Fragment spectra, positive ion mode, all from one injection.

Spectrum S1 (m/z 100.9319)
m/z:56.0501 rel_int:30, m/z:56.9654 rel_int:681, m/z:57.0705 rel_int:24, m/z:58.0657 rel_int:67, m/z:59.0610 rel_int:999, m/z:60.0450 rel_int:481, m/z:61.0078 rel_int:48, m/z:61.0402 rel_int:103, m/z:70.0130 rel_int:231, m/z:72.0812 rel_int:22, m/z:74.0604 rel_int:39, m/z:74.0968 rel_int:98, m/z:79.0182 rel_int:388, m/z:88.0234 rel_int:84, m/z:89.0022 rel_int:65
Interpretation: Unknown. RT 8.6 min.

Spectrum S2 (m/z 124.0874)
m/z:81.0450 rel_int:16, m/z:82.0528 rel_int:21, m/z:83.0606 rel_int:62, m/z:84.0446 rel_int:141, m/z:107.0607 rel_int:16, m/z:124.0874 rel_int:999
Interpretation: The ion is C6H10N3+. RT 8.2 min.

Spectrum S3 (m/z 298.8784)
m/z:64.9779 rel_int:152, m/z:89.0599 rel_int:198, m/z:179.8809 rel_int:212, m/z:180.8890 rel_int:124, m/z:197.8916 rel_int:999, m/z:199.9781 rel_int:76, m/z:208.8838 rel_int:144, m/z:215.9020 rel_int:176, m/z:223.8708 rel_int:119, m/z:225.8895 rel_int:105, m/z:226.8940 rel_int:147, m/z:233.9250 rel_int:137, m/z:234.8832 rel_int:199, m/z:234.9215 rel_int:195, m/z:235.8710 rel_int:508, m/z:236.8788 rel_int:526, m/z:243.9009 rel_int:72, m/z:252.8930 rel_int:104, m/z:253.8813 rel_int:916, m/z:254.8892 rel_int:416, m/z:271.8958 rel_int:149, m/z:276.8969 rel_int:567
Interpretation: Reads as inorganic or metal-containing ion. Confidence 0.80. RT 8.5 min.

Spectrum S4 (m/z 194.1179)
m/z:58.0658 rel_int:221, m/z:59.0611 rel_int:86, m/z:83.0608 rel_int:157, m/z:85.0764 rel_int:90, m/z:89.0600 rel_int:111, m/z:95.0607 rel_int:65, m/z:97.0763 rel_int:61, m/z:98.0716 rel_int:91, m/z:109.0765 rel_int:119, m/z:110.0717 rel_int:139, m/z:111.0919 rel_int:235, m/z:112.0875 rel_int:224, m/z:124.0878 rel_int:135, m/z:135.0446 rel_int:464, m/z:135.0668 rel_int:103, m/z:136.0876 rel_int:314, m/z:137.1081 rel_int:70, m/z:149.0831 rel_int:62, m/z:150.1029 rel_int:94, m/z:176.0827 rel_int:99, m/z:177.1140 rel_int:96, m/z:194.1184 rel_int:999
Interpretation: The ion is C11H16NO2+. This scan alone may not settle the call. RT 8.2 min.

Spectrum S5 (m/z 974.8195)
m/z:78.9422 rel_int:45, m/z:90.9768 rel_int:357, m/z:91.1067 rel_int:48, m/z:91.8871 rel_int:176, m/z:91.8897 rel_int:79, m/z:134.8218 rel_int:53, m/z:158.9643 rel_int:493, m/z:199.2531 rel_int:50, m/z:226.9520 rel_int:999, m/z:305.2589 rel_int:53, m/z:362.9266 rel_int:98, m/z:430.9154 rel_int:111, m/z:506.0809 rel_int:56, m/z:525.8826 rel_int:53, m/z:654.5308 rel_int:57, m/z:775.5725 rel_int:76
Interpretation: Likely salt cluster ion: C14H10O24F6Na13+. Confidence 0.88. RT 8.2 min.

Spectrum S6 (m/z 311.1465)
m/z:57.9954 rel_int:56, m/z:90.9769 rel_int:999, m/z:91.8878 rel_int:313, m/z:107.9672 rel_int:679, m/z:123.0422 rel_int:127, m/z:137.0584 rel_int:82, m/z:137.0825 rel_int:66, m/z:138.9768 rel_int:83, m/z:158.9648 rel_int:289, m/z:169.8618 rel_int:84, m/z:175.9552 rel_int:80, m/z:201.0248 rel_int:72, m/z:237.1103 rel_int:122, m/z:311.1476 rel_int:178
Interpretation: Tentative composition C14H24NaO6+. This spectrum alone may not be enough to confirm it. Much of the strong signal is not assigned to this ion. RT 8.2 min.

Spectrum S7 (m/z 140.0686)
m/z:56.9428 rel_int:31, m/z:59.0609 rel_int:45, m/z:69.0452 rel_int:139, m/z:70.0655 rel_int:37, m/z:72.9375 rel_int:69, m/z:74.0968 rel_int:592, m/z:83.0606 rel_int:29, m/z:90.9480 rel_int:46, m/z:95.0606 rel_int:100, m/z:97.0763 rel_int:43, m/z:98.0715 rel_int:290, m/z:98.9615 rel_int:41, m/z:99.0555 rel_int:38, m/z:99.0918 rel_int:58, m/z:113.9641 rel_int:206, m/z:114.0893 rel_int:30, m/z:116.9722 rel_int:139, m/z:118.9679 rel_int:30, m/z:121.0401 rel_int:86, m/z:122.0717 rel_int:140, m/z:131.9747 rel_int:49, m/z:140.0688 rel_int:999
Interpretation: No confident match or formula. RT 8.2 min.

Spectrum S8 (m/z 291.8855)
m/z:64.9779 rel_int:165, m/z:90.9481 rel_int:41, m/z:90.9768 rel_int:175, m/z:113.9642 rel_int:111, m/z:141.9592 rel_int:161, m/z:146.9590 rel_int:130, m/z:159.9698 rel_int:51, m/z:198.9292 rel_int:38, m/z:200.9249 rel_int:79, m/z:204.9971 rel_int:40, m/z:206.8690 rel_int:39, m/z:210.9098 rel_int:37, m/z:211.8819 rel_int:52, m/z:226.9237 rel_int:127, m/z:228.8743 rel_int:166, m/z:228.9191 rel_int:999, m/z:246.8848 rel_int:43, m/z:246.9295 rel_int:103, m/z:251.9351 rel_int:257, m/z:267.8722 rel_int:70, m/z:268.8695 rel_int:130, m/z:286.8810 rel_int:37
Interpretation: Reads as inorganic or metal-containing ion. Confidence 0.65. RT 8.4 min.

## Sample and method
Acquired on: Q Exactive
Method: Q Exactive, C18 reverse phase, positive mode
Run type: blank
Dataset: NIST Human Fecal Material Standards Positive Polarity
